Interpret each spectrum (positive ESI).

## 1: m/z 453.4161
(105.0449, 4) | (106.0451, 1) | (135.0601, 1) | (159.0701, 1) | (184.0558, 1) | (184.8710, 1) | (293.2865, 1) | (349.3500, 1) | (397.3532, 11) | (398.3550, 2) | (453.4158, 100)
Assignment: Neutral losses: C4H8 to 397.3532. Small ions: 105.0449 C6H5N2+. Retention time: 511 s.

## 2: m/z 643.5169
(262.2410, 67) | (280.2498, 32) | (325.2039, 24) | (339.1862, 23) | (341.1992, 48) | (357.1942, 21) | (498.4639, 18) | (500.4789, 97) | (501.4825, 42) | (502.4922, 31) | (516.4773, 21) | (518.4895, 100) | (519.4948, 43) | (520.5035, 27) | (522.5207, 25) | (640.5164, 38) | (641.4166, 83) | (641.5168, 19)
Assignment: Unknown. Retention time: 528 s.

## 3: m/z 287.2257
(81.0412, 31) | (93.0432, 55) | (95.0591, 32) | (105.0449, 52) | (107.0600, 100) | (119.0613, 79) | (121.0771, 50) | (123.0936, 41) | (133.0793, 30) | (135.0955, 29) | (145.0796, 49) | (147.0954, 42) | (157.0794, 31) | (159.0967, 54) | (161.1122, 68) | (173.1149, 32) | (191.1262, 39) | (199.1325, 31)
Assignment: Unassigned. Retention time: 512 s.

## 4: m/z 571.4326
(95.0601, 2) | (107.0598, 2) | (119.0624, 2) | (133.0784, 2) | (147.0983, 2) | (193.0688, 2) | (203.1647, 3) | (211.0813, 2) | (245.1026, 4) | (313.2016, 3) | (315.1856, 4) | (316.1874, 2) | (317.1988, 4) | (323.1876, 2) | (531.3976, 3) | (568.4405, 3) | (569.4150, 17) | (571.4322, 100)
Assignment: Tentative formulas, best first: C31H59N2O7+ (score 0.16, explains 41%). Small ions: 95.0601 C5H7N2+. Retention time: 587 s.

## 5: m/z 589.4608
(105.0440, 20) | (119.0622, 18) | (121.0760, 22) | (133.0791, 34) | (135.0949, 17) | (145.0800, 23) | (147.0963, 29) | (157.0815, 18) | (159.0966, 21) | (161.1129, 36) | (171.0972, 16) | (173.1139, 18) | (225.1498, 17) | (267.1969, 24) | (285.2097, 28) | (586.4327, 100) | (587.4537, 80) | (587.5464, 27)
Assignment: Small ions: 121.0760 C7H9N2+. Retention time: 620 s.

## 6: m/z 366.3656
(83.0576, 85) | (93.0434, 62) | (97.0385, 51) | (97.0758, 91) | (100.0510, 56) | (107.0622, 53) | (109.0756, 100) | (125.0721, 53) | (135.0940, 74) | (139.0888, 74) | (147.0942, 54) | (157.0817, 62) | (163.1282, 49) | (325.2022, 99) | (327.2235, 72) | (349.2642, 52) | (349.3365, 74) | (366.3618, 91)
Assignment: Small ions: 109.0756 C6H9N2+, 100.0510 C3H6N3O+, 97.0758 C5H9N2+. Retention time: 566 s.

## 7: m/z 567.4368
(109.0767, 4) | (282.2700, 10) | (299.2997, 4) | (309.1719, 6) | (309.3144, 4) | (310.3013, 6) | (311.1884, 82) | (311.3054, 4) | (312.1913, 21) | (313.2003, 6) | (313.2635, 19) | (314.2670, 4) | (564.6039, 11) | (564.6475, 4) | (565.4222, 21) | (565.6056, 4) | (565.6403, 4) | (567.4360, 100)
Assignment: Tentative formulas, best first: C32H59N2O6+ (score 0.10, explains 42%). Retention time: 596 s.

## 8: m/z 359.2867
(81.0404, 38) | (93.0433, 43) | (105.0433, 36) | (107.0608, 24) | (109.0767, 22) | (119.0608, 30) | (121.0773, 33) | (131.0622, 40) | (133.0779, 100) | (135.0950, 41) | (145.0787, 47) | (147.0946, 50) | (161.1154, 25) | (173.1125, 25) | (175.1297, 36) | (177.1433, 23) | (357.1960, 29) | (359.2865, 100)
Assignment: Small ions: 119.0608 C7H7N2+, 107.0608 C6H7N2+. Retention time: 485 s.

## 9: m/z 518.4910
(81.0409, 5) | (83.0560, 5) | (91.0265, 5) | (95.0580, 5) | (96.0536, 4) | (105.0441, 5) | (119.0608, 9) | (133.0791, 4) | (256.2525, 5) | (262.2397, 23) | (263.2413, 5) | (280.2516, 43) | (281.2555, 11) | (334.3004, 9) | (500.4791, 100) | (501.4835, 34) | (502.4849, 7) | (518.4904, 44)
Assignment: Neutral losses: H2O to 500.4791. Small ions: 119.0608 C7H7N2+. Retention time: 540 s.

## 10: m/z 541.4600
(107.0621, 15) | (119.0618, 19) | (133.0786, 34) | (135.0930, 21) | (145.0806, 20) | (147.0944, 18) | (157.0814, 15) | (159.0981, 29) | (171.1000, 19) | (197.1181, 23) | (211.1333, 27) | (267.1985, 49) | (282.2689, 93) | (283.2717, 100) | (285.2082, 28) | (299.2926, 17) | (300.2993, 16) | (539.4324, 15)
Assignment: Unassigned. Retention time: 667 s.

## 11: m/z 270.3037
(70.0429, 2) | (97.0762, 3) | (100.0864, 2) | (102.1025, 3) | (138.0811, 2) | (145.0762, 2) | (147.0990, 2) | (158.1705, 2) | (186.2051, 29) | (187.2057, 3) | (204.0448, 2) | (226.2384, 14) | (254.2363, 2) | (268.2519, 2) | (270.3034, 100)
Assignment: Unassigned. Retention time: 673 s.

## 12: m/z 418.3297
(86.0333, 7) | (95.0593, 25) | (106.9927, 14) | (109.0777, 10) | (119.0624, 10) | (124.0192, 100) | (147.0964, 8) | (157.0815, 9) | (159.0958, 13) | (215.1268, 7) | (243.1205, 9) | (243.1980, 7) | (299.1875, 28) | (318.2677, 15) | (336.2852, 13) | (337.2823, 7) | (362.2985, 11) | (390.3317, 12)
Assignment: Unassigned. Retention time: 475 s.

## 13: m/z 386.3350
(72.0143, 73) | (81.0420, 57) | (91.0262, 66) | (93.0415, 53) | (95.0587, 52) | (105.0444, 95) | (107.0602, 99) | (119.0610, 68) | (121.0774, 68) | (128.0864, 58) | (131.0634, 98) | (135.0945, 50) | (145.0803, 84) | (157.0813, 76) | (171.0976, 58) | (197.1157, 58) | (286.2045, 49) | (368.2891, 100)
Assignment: Small ions: 107.0602 C6H7N2+, 105.0444 C6H5N2+. Retention time: 502 s.

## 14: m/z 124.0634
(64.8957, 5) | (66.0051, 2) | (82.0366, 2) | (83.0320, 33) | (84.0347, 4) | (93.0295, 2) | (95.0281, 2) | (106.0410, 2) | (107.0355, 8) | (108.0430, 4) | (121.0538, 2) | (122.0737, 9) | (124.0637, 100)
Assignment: Neutral losses: NH3 to 107.0355. Small ions: 107.0355 C4H3N4+. Retention time: 733 s.

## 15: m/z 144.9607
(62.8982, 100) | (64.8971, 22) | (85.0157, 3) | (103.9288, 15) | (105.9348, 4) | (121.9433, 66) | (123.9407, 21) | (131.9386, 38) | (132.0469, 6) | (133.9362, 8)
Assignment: Reads as inorganic or metal-containing ion. (p = 0.80). Retention time: 734 s.

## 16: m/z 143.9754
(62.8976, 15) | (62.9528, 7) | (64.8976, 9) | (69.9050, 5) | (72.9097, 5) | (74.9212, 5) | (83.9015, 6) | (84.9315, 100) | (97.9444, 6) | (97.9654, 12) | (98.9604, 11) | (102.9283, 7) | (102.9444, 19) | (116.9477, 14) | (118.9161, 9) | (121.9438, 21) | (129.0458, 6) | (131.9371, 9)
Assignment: Reads as inorganic or metal-containing ion. (p = 0.80). Retention time: 741 s.

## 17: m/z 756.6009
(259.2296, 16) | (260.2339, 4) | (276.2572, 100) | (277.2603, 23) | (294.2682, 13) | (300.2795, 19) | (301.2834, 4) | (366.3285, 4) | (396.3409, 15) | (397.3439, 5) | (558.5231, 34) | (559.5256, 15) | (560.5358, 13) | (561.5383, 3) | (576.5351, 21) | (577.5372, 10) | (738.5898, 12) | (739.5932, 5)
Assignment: Neutral losses: H2O to 738.5898, C6H12O6 to 576.5351. Retention time: 592 s.

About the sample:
Source: Lobophytum sp.
MS platform: maXis
Study design: Extracts of soft corals of the genus Lobophytum collected at Sabang Island were profiled by LC-MS/MS for diterpenes (cembranoids) and analysed by molecular networking.
This injection: material: soft coral extract
Title: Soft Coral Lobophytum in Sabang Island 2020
